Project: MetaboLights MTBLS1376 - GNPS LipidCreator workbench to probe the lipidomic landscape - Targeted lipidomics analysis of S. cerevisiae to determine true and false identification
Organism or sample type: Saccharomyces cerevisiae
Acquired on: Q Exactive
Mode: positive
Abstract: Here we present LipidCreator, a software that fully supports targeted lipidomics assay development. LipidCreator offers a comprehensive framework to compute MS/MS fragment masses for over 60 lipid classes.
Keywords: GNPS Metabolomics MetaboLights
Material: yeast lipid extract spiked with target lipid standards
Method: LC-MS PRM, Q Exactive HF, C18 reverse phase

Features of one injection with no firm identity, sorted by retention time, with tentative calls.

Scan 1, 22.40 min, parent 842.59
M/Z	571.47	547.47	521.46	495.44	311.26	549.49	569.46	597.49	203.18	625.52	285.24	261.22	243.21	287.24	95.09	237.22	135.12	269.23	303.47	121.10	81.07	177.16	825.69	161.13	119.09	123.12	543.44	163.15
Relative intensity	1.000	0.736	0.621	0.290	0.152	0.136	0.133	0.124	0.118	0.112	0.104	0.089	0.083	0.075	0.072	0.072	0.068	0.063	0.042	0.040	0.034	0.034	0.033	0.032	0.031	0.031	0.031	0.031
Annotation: Ion formula probably C46H85NO10P+. This scan alone may not settle the call.

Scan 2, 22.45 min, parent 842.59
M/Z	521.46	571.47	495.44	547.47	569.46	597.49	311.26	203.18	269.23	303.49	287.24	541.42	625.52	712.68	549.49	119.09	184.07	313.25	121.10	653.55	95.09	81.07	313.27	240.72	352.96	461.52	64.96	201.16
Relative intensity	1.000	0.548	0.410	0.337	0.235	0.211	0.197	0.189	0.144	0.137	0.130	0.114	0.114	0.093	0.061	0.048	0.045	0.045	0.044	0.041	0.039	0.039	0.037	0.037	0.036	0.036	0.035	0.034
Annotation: Ion formula probably C46H85NO10P+. This scan alone may not settle the call.

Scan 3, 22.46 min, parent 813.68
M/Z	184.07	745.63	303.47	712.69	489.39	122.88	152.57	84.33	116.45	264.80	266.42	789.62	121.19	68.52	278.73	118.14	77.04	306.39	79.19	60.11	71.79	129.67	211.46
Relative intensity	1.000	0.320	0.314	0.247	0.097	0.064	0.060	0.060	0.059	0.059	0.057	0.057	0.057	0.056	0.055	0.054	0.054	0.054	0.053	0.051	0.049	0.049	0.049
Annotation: Likely formula C47H93N2O6P ([M+H]+, ion C47H94N2O6P+). This scan alone may not settle the call.

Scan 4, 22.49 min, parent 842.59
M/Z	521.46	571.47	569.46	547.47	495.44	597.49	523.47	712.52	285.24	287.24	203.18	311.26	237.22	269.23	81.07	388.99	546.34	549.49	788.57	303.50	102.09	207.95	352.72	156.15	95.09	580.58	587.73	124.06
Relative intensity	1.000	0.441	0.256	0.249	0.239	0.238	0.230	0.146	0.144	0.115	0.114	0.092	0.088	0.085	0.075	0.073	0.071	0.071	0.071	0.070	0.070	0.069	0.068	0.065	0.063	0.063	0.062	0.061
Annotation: A weak lead: PS 40:3, C46H84NO10P, [M+H]+. This scan alone may not settle the call.

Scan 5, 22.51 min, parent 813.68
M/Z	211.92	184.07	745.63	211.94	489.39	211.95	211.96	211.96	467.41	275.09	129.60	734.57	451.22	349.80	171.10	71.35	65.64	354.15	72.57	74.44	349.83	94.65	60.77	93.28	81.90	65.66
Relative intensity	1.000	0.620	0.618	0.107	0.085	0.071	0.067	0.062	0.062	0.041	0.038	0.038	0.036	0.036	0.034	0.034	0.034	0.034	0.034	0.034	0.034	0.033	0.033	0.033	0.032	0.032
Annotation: The ion is C47H94N2O6P+. This scan alone may not settle the call.

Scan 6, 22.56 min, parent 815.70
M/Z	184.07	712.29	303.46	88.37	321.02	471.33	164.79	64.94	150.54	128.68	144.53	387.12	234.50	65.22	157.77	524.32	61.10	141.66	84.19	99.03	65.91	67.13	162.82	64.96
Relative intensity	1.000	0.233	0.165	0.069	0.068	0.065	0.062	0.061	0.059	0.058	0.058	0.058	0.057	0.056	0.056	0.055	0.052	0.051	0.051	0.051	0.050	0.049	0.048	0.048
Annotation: Likely formula C47H95N2O6P ([M+H]+, ion C47H96N2O6P+). This scan alone may not settle the call.

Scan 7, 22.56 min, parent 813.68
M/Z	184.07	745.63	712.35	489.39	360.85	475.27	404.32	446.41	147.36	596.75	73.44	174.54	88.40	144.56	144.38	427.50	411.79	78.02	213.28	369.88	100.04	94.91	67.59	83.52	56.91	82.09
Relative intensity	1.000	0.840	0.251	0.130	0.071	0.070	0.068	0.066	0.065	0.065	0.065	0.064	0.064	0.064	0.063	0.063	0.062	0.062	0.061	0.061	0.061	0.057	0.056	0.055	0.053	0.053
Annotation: The ion is C47H94N2O6P+. This scan alone may not settle the call.

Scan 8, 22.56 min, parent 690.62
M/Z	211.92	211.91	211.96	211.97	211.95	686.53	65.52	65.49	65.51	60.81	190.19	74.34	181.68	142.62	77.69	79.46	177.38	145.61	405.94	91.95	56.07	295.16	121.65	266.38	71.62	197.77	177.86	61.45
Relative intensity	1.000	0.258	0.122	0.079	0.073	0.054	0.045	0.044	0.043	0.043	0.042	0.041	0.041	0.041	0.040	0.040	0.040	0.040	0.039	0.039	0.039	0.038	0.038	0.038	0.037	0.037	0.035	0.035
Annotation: Likely inorganic or metal-containing ion. This scan alone may not settle the call.

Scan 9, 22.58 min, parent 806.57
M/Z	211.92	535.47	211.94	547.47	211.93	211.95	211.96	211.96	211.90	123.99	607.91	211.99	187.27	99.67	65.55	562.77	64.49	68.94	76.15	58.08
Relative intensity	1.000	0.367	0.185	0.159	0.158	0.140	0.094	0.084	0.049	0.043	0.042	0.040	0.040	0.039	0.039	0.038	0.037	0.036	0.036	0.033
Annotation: Ion formula probably C46H81NO8P+. This scan alone may not settle the call.

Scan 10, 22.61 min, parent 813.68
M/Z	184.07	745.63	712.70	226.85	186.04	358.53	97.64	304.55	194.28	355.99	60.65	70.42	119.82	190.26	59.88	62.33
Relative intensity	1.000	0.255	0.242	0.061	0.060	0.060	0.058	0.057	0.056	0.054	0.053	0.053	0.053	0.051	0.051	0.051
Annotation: [M+H]+ of SM 42:2;O2, C47H93N2O6P. This scan alone may not settle the call.

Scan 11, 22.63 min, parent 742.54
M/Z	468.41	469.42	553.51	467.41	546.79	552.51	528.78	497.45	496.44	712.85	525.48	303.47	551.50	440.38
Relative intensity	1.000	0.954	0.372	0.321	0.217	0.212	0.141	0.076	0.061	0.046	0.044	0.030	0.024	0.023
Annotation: Ion formula probably C41H77NO8P+. This spectrum alone may not be enough to confirm it.

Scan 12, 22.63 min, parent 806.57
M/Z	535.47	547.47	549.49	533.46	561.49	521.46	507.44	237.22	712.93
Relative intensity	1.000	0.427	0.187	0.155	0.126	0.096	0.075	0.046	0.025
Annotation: Ion formula probably C46H81NO8P+. This scan alone may not settle the call.

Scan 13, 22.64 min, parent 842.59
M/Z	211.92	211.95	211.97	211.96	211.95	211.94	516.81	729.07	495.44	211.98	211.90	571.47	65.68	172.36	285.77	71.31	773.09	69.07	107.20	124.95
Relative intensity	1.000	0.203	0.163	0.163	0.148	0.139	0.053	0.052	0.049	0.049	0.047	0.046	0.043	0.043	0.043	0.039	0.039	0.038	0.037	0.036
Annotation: Ion formula probably C46H85NO10P+. This scan alone may not settle the call.

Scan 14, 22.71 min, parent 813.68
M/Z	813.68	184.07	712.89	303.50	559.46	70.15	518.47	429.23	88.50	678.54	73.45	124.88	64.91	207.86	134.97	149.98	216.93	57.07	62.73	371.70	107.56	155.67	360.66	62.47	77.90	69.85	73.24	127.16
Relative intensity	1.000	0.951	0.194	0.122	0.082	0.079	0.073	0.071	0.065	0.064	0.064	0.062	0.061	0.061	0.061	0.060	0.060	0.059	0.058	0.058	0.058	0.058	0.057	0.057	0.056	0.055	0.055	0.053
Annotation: Probably SM 42:2;O2, C47H93N2O6P, as [M+H]+. This scan alone may not settle the call.

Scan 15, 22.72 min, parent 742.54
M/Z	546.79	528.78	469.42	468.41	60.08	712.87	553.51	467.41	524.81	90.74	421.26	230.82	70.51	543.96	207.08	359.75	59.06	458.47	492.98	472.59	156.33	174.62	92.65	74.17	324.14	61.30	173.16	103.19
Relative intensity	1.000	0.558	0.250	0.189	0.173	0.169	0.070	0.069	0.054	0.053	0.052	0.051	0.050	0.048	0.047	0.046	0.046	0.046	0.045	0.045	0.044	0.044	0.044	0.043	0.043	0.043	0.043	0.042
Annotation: Ion formula probably C41H77NO8P+. This spectrum alone may not be enough to confirm it.

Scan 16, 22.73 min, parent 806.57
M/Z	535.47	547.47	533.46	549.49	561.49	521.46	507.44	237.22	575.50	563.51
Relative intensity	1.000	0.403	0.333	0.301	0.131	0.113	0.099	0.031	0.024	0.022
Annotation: Ion formula probably C46H81NO8P+. This scan alone may not settle the call.

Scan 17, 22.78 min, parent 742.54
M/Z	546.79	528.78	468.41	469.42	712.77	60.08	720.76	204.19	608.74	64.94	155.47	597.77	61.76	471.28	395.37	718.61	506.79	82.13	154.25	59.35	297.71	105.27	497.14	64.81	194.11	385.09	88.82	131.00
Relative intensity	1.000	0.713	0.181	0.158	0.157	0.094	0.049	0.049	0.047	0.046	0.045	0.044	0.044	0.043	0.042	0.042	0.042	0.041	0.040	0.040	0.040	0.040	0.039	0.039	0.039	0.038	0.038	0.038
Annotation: Ion formula probably C41H77NO8P+. This spectrum alone may not be enough to confirm it.

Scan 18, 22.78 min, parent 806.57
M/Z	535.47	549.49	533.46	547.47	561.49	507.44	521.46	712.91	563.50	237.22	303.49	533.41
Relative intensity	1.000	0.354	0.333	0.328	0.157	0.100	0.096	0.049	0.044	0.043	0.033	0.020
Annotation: Ion formula probably C46H81NO8P+. This scan alone may not settle the call.

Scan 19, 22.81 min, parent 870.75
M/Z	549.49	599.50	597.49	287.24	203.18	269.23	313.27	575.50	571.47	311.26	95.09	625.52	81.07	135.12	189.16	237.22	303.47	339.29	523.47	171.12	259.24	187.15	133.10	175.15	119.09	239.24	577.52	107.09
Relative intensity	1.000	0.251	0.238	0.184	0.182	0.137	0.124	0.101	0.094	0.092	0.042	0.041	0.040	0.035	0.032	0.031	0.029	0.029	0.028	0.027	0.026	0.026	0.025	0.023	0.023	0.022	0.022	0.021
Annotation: Ion formula probably C55H100NO6+.
